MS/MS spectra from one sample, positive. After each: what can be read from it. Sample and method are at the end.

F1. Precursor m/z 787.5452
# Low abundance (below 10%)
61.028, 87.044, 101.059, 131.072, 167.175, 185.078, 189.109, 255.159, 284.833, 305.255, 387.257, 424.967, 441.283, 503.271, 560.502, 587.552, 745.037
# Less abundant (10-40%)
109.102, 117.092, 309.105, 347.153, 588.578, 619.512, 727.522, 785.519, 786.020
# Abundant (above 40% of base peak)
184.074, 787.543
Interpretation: Mass differences fit C2H4O2 to 727.522. Low-mass fragments fit 117.092 C6H13O2+, 109.102 C8H13+, 87.044 C4H7O2+, 61.028 C2H5O2+. Retention time: 634 s.

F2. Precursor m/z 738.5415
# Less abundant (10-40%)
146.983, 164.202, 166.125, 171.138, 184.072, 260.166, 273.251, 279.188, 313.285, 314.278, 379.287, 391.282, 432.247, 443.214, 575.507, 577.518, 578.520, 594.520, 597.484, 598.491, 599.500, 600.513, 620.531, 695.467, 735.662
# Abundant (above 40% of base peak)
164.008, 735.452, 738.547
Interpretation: Tentatively the lipid PC O-32:2 (C40H78NO7P, [M+Na]+). Another ion of the same compound would help confirm this. (p = 0.66). Retention time: 637 s.
Peaks: m/z 146.983 C2H5NaO4P+ | m/z 164.008 C2H8NNaO4P+ | m/z 171.138 C10H19O2+ | m/z 260.166 C16H22NO2+ | m/z 432.247 C19H40NNaO6P+ | m/z 443.214 C20H37NaO7P+ | m/z 575.507 C37H67O4+ | m/z 738.547 C40H78NNaO7P+ (precursor)

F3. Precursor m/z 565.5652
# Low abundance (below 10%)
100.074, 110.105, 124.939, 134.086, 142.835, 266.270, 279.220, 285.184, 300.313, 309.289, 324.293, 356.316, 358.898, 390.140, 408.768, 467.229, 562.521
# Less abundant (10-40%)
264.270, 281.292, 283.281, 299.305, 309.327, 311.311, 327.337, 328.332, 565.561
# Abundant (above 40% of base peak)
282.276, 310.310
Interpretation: Tentative composition C36H73N2O2+. (p = 0.58). Retention time: 648 s.
Peaks: m/z 264.270 C18H34N+ | m/z 299.305 C18H39N2O+ | m/z 309.289 C19H37N2O+ | m/z 309.327 C20H41N2+ | m/z 310.310 C20H40NO+ | m/z 327.337 C20H43N2O+ | m/z 565.561 C36H73N2O2+ (precursor)
Chance of each structure for C36H72N2O2 [M+H]+: N-[2-(hexadecanoylamino)ethyl]octadecanamide, CCCCCCCCCCCCCCCCCC(=O)NCCNC(=O)CCCCCCCCCCCCCCC (0.29) | N-[4-(hexadecanoylamino)butyl]hexadecanamide, CCCCCCCCCCCCCCCC(=O)NCCCCNC(=O)CCCCCCCCCCCCCCC (0.07) | something else (0.64)

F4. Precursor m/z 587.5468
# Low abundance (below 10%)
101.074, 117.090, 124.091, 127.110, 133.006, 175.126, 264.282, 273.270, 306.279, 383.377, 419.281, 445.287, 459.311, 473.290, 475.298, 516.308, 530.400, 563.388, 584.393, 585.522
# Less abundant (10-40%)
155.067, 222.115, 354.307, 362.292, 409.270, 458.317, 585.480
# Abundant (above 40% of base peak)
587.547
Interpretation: The ion is C36H72N2NaO2+. Another ion of the same compound would help confirm this. Retention time: 648 s.

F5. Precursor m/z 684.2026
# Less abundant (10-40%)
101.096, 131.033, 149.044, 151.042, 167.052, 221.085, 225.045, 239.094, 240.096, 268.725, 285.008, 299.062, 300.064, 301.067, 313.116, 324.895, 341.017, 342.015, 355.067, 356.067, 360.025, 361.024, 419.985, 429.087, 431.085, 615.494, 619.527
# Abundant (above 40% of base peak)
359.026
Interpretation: Reads as siloxane background ion. This scan alone may not settle the call. (p = 0.93). Retention time: 659 s.

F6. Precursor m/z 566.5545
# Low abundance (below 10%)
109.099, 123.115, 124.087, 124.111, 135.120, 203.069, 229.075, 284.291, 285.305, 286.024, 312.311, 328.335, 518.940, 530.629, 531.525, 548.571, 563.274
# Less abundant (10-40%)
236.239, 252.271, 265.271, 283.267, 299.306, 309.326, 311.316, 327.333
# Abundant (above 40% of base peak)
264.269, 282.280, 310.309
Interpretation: Tentatively the lipid Cer 36:1;O2 (C36H71NO3, [M+H]+). (p = 0.55). Retention time: 661 s.
Peaks: m/z 236.239 C16H30N+ | m/z 264.269 C18H34N+ | m/z 282.280 C18H36NO+ | m/z 310.309 C20H40NO+

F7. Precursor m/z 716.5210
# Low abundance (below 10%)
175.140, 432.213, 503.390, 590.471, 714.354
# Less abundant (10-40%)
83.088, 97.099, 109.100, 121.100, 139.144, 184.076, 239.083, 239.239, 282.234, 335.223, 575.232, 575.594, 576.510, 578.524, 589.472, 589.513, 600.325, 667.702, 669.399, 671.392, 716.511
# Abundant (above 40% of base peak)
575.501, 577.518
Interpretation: Tentative composition C39H75NO8P+. Class: Glycerophospholipids. (p = 0.84). Retention time: 661 s.
Peaks: m/z 121.100 C9H13+ | m/z 184.076 C12H10NO+ | m/z 239.083 C12H16O3P+ | m/z 239.239 C16H31O+ | m/z 335.223 C20H31O4+ | m/z 432.213 C20H35NO7P+ | m/z 575.501 C37H67O4+ | m/z 576.510 C33H71NO4P+ | m/z 577.518 C37H69O4+ | m/z 590.471 C36H65NO3P+

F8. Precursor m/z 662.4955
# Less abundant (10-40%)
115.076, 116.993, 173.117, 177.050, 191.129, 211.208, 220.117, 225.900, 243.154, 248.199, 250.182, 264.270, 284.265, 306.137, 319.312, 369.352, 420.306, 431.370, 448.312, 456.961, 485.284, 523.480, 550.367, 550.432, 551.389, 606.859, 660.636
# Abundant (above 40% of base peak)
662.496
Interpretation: Tentative composition C37H69NNaO7+. Another ion of the same compound would help confirm this. Retention time: 662 s.

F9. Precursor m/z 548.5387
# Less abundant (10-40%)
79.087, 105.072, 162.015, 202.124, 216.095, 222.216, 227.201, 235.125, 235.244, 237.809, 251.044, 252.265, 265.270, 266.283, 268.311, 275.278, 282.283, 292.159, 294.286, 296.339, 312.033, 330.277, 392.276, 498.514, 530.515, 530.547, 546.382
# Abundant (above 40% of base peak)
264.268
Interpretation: Tentative composition C36H70NO2+. Much of the strong signal is not assigned to this ion. Retention time: 662 s.

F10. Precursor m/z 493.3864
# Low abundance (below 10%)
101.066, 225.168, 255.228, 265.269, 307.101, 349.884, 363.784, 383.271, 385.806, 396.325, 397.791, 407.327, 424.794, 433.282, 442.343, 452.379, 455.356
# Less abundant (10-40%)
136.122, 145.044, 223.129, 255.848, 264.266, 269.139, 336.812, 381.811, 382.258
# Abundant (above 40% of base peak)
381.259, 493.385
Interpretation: Tentative composition C28H54NaO5+. This scan alone may not settle the call. Retention time: 679 s.

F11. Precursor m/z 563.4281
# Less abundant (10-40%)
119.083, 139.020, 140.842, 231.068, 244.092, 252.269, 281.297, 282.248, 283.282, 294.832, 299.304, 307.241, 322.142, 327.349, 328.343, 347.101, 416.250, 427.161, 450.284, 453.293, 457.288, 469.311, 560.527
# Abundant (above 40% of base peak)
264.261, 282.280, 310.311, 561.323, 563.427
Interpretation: Tentative composition C29H59N2O8+. This scan alone may not settle the call. Retention time: 683 s.

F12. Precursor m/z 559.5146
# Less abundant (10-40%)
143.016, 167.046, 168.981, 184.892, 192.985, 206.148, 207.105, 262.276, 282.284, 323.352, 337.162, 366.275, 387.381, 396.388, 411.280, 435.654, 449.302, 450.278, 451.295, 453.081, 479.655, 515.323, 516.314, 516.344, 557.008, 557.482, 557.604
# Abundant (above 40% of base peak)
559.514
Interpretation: Tentative composition C34H68N2NaO2+. Another ion of the same compound would help confirm this. Much of the strong signal is not assigned to this ion. Retention time: 691 s.

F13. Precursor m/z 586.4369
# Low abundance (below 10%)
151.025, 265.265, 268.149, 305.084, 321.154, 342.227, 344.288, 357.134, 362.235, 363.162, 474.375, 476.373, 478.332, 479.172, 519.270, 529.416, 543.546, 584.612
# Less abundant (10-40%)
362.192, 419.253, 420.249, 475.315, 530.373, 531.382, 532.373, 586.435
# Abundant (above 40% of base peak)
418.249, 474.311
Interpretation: Tentative composition C38H56N3O2+. (p = 0.58). Retention time: 702 s.
Peaks: m/z 265.265 C17H33N2+ | m/z 418.249 C26H32N3O2+ | m/z 474.311 C30H40N3O2+ | m/z 474.375 C33H48NO+ | m/z 529.416 C36H53N2O+ (C2H3NO lost) | m/z 530.373 C34H48N3O2+ (C4H8 lost) | m/z 586.435 C38H56N3O2+ (precursor)

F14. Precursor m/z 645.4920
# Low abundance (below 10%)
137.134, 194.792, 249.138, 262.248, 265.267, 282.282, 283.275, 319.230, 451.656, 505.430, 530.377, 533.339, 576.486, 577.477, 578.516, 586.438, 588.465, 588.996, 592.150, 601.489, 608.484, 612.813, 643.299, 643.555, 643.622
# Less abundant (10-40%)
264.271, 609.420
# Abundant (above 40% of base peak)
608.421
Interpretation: Tentative composition C35H70N2O6P+. This scan alone may not settle the call. Much of the strong signal is not assigned to this ion. Retention time: 704 s.

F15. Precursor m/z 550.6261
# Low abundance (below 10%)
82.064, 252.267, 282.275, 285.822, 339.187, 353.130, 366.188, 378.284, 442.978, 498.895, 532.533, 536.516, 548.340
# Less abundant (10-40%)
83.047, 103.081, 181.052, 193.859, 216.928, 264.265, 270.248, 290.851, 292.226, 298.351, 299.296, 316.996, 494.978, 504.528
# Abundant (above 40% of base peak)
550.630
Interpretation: Tentative composition C38H80N+. This scan alone may not settle the call. Much of the strong signal is not assigned to this ion. Retention time: 707 s.

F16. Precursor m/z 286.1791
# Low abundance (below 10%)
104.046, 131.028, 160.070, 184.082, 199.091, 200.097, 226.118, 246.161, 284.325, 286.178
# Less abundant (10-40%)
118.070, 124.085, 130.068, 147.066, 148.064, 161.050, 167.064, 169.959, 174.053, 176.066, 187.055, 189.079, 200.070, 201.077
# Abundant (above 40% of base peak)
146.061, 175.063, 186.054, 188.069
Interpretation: The ion is C18H24NO2+. This scan alone may not settle the call. (p = 0.95). Retention time: 712 s.
Peaks: m/z 146.061 C9H8NO+ | m/z 186.054 C11H8NO2+ | m/z 200.070 C12H10NO2+ (C6H14 lost) | m/z 286.178 C18H24NO2+ (precursor)
Chance of each structure for C18H23NO2 [M+H]+: 1-hydroxy-2-(non-1-en-1-yl)quinolin-4-one, CCCCCCCC=Cc1cc(=O)c2ccccc2n1O (0.13) | 1-hydroxy-2-[(E)-non-2-enyl]quinolin-4-one, CCCCCCC=CCc1cc(=O)c2ccccc2n1O (0.03) | something else (0.84)

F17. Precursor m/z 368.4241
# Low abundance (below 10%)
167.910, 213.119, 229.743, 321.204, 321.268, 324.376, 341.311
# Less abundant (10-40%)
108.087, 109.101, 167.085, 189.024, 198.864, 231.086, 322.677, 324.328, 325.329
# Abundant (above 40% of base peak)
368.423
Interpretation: Tentative composition C25H54N+. This scan alone may not settle the call. Retention time: 741 s.

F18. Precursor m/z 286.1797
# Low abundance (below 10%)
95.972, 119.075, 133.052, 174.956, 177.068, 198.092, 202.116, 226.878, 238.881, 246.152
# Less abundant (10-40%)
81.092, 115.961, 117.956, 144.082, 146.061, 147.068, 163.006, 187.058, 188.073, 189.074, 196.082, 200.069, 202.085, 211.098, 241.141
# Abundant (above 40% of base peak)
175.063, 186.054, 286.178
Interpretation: Likely formula C18H23NO2 ([M+H]+, ion C18H24NO2+). Class: Quinolines and derivatives. This scan alone may not settle the call. (p = 0.90). Retention time: 752 s.
Peaks: m/z 146.061 C9H8NO+ | m/z 186.054 C11H8NO2+ | m/z 198.092 C13H12NO+ (C5H12O lost) | m/z 202.085 C12H12NO2+ (C6H12 lost) | m/z 286.178 C18H24NO2+ (precursor)
Chance of each structure for C18H23NO2 [M+H]+: 1-hydroxy-2-(non-1-en-1-yl)quinolin-4-one, CCCCCCCC=Cc1cc(=O)c2ccccc2n1O (0.28) | CCCCCCCC=Cc1[nH]c2ccccc2c(=O)c1O (in silico) (0.10) | something else (0.62)

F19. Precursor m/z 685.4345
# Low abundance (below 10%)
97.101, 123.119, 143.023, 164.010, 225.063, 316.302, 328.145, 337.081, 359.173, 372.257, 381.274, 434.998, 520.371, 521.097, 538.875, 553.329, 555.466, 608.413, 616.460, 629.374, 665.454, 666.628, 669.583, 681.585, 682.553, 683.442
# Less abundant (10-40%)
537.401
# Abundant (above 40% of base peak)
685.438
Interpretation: The ion is C42H63NaO4P+. Another ion of the same compound would help confirm this. Retention time: 766 s.

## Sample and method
Species named by the depositors: Homo sapiens
Instrument: maXis
Preparation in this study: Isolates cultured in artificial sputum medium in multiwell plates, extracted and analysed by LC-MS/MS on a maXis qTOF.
Material: culture
Medium: artificial sputum medium
Dataset: CF Strains ASM Media
Tags: Cystic Fibrosis, isolates, pathogen
